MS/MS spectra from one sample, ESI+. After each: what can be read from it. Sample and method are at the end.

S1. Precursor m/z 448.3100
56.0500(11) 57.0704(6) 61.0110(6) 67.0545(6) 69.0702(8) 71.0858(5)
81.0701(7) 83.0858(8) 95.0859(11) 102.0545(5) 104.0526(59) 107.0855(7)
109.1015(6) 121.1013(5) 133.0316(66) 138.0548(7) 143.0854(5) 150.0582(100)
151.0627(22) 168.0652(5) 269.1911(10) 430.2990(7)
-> Small ions: 143.0854 C11H11+, 138.0548 C7H8NO2+, 121.1013 C9H13+, 109.1015 C8H13+, 107.0855 C8H11+, 102.0545 C4H8NO2+, 95.0859 C7H11+, 83.0858 C6H11+, 81.0701 C6H9+, 71.0858 C5H11+, 69.0702 C5H9+, 67.0545 C5H7+, 57.0704 C4H9+, 56.0500 C3H6N+. Candidate ion formulas, none certain: C23H46NO5S+, score 0.21. Retention time: 5.4 min.

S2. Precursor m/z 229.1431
57.0339(28)(C3H5O+) 57.0703(26)(C4H9+) 58.0655(32) 67.0545(61)(C5H7+) 71.0857(27)(C5H11+) 81.0700(33)(C6H9+)
83.0856(11)(C6H11+) 85.1012(16)(C6H13+) 95.0855(39)(C7H11+) 109.1011(100)(C8H13+) 117.0696(12)(C9H9+) 119.0854(16)(C9H11+)
121.1009(10)(C9H13+) 131.0852(12)(C10H11+) 133.1007(15)(C10H13+) 145.1011(16)(C11H13+) 147.1165(12)(C11H15+) 155.1428(10)(C10H19O+)
159.1167(17) 173.1172(18)(C9H17O3+) 173.1324(16) 229.1404(23)
-> Best ion formula, uncertain: C12H21O4+. (p = 0.88). Retention time: 5.4 min.

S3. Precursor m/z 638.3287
67.0545(24)(C5H7+) 79.0545(7)(C6H7+) 81.0698(13)(C6H9+) 91.0542(10)(C7H7+) 93.0701(7)(C7H9+) 95.0854(11)(C7H11+)
109.1008(13)(C8H13+) 121.1018(7)(C9H13+) 122.0600(45)(C7H8NO+) 133.1012(8)(C10H13+) 140.0704(30)(C7H10NO2+) 152.0704(12)(C8H10NO2+)
170.0814(7)(C8H12NO3+) 188.0910(80)(C8H14NO4+) 206.1024(9)(C8H16NO5+) 220.0362(12)(C7H11NO5P+) 260.1512(7) 311.2557(7)
335.2568(100)(C21H35O3+) 408.3369(7) 536.2748(7)(C28H43NO7P+) 554.2859(12)(C28H45NO8P+)
-> Tentatively Hexosyl LPE 18:3, CCC=CCC=CCC=CCCCCCCCC(=O)OC(CO)COP(=O)(O)OCCNC1OC(CO)C(O)C(O)C1O or a related isomer (C29H52NO12P, [M+H]+). Class: Glycerophospholipids. (p = 0.57). Retention time: 5.6 min.

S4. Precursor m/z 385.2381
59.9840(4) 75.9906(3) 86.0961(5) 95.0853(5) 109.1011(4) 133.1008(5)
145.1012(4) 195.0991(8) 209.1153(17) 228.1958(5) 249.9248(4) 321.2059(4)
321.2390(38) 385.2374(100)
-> Small ions: 145.1012 C11H13+, 133.1008 C10H13+, 109.1011 C8H13+, 95.0853 C7H11+, 86.0961 C5H12N+. Retention time: 5.6 min.

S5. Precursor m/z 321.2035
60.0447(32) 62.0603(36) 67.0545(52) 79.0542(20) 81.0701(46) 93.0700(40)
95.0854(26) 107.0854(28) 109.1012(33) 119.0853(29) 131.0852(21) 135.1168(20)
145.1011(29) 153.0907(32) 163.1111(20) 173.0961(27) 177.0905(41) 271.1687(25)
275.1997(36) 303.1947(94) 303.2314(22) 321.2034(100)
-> Small ions: 135.1168 C10H15+, 119.0853 C9H11+, 109.1012 C8H13+, 107.0854 C8H11+, 95.0854 C7H11+, 93.0700 C7H9+, 81.0701 C6H9+, 79.0542 C6H7+, 67.0545 C5H7+, 62.0603 C2H8NO+, 60.0447 C2H6NO+. Retention time: 5.7 min.

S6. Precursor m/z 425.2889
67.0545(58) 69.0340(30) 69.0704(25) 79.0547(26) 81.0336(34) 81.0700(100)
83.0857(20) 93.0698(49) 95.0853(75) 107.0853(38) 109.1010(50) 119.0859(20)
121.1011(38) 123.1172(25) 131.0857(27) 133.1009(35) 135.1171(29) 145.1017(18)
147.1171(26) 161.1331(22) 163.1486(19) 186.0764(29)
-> Small ions: 163.1486 C12H19+, 161.1331 C12H17+, 147.1171 C11H15+, 145.1017 C11H13+, 135.1171 C10H15+, 133.1009 C10H13+, 131.0857 C10H11+, 123.1172 C9H15+, 121.1011 C9H13+, 119.0859 C9H11+, 109.1010 C8H13+, 107.0853 C8H11+, 95.0853 C7H11+, 93.0698 C7H9+, 83.0857 C6H11+, 81.0700 C6H9+, 81.0336 C5H5O+, 79.0547 C6H7+, 69.0704 C5H9+, 69.0340 C4H5O+, 67.0545 C5H7+. Retention time: 5.8 min.

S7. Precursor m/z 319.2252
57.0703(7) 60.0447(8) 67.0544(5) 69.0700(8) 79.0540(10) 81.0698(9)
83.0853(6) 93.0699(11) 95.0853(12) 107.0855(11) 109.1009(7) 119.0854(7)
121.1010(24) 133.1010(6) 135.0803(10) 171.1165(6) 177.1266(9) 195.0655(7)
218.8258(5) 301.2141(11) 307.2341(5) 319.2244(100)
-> Neutral losses: H2O to 301.2141. Small ions: 171.1165 C13H15+, 135.0803 C9H11O+, 133.1010 C10H13+, 121.1010 C9H13+, 119.0854 C9H11+, 109.1009 C8H13+, 107.0855 C8H11+, 95.0853 C7H11+, 93.0699 C7H9+, 83.0853 C6H11+, 81.0698 C6H9+, 79.0540 C6H7+, 69.0700 C5H9+, 67.0544 C5H7+, 60.0447 C2H6NO+, 57.0703 C4H9+. Retention time: 5.9 min.

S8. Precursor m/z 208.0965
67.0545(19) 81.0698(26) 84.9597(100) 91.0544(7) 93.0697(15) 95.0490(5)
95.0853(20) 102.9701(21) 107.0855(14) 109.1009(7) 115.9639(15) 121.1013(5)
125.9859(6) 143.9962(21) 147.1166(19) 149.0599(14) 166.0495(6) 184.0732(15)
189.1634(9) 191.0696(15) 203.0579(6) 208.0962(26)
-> Ion formula C11H14NO3+; adduct and structure open. Some main peaks are unassigned, so the spectrum may be mixed. Retention time: 5.9 min.

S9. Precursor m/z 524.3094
55.0546(6)(C4H7+) 67.0544(10)(C5H7+) 79.0543(9)(C6H7+) 81.0698(24)(C6H9+) 86.0964(51)(C5H12N+) 87.0996(6)
93.0697(8)(C7H9+) 95.0853(24)(C7H11+) 104.1068(24)(C5H14NO+) 107.0854(9)(C8H11+) 109.1009(18)(C8H13+) 121.1009(9)(C9H13+)
141.9411(5) 146.9816(79)(C2H5NaO4P+) 184.0734(30) 185.0760(19) 186.0774(23) 225.0250(5)
319.2628(50)(C21H35O2+) 462.2061(7) 465.2384(100)(C23H39NaO6P+) 466.2394(11)
-> Best ion formula, uncertain: C26H48NNaO6P+. Another ion of the same compound would help confirm this. (p = 0.58). Retention time: 6.0 min.

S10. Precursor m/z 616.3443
52.9556(3) 57.0703(16)(C4H9+) 71.0858(5)(C5H11+) 85.0229(3) 93.0295(4) 95.0856(4)(C7H11+)
111.1139(3) 122.0595(19)(C7H8NO+) 140.0704(9)(C7H10NO2+) 152.0709(9)(C8H10NO2+) 170.0808(8)(C8H12NO3+) 188.0917(46)(C8H14NO4+)
206.1013(4) 220.0370(15)(C7H11NO5P+) 307.9958(4) 313.2730(100)(C19H37O3+) 314.2743(6) 495.9144(5)
514.2922(14)(C26H45NO7P+) 532.3013(8)(C26H47NO8P+) 574.1579(4)
-> Likely formula C27H54NO12P ([M+H]+, ion C27H55NO12P+). Class: Glycerophospholipids. (p = 0.87). Retention time: 6.0 min.
Candidates for C27H54NO12P [M+H]+, with the chance of each: CCCCCCCCCCCCCCCC(=O)OCC(O)COP(=O)(O)OCCNCC1(O)OCC(O)C(O)C1O: 0.41 | CCCCCCCCCCCCCCCC(=O)OC(CO)COP(=O)(O)OCCNCC1(O)OCC(O)C(O)C1O: 0.13 | not listed: 0.46

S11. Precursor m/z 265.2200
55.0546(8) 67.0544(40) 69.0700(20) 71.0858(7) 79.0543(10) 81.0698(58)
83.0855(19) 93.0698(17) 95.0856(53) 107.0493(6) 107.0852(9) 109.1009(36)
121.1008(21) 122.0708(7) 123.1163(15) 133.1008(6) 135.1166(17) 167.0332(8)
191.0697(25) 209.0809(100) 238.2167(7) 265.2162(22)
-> Small ions: 55.0546 C4H7+. Retention time: 6.1 min.

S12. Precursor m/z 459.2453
55.0546(2) 57.0703(8)(C4H9+) 67.0545(2) 71.0858(6)(C5H11+) 81.0697(2) 85.1014(4)(C6H13+)
95.0856(3)(C7H11+) 96.9162(2) 96.9986(2) 127.9878(2) 146.9816(53)(C2H5NaO4P+) 263.9385(2)
313.2729(32)(C19H37O3+) 314.2760(2) 415.2222(3) 459.2477(100)(C21H41NaO7P+ precursor)
-> Best ion formula, uncertain: C21H41NaO7P+. Class: Glycerophospholipids. (p = 0.59). Retention time: 6.3 min.
Candidates for C21H41O7P [M+Na]+, with the chance of each: CCCCCCCCCCCCCCCC(=O)OCC(O)COP1(=O)OCCO1 (in silico): 0.12 | not listed: 0.88

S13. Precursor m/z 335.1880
56.9651(11) 67.0545(6)(C5H7+) 69.0703(3) 81.0699(6)(C6H9+) 89.0596(4) 93.0699(3)(C7H9+)
95.0852(4)(C7H11+) 119.0851(2) 121.1014(2) 140.9848(4)(C5H2ClN2O+) 169.0156(3)(C7H6ClN2O+) 174.9896(7)
179.0368(3) 185.0107(3) 189.0051(11) 191.0367(2) 203.0211(2) 317.1783(73)(C19H26ClN2+)
317.2115(3) 318.1831(3) 332.1393(3) 335.1877(100)(C19H28ClN2O+ precursor)
-> Likely formula C19H27ClN2O ([M+H]+, ion C19H28ClN2O+). A better scan would help confirm this. (p = 0.72). Retention time: 6.3 min.

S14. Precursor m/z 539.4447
57.0702(25)(C4H9+) 67.0545(27)(C5H7+) 69.0700(21)(C5H9+) 81.0699(22)(C6H9+) 89.0597(41) 95.0853(52)(C7H11+)
97.1013(18)(C7H13+) 109.1007(15)(C8H13+) 125.0960(19)(C8H13O+) 131.0858(17)(C10H11+) 133.0860(15) 145.1009(69)(C11H13+)
161.1327(15)(C12H17+) 171.1170(15)(C13H15+) 185.1326(16)(C14H17+) 187.1483(41)(C14H19+) 201.1632(17)(C15H21+) 226.9404(47)
244.9499(25) 300.9758(21) 521.4365(100)(C36H57O2+) 539.4442(38)(C36H59O3+ precursor)
-> Best ion formula, uncertain: C36H59O3+. (p = 0.77). Retention time: 6.4 min.

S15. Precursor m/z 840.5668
57.0703(49)(C4H9+) 63.0831(4) 87.0440(33)(C4H7O2+) 89.0596(100)(C4H9O2+) 102.9210(4) 121.0644(11)(C8H9O+)
131.0704(9)(C6H11O3+) 133.0856(76)(C6H13O3+) 135.0808(5)(C9H11O+) 147.0801(7)(C10H11O+) 165.0904(9)(C10H13O2+) 177.1120(22)(C8H17O4+)
184.0729(5) 193.1225(6)(C12H17O2+) 233.1901(18)(C16H25O+) 235.1345(4) 277.2156(25)(C18H29O2+) 606.6550(5)
651.8536(5)
-> [M+NH4]+ of C42H78O15, probably Triton X-100.14, CC(C)(C)CC(C)(C)c1ccc(OCCOCCOCCOCCOCCOCCOCCOCCOCCOCCOCCOCCOCCOCCO)cc1. Class: Benzene and substituted derivatives. (p = 0.76). Retention time: 6.4 min.
Candidates for C42H78O15 [M+NH4]+, with the chance of each: Triton X-100.14, CC(C)(C)CC(C)(C)c1ccc(OCCOCCOCCOCCOCCOCCOCCOCCOCCOCCOCCOCCOCCOCCO)cc1: 0.76 | CCCCCCCCc1ccc(OCCOCCOCCOCCOCCOCCOCCOCCOCCOCCOCCOCCOCCOCCO)cc1: 0.03 | not listed: 0.21

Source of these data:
Source given for the study: C57BL/6N
Instrument: Q Exactive
Study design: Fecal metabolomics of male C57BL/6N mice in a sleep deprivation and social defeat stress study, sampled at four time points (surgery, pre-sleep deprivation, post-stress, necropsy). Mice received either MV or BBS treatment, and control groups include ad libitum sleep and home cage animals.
Sample: method: C18 reverse phase, positive mode, Q Exactive; extract: methanol-water (1:1); time: pre sleep deprivation; latitude and longitude as deposited: 42.06 N, 87.67 W; material: control food
Dataset: ONR Primary - Stool
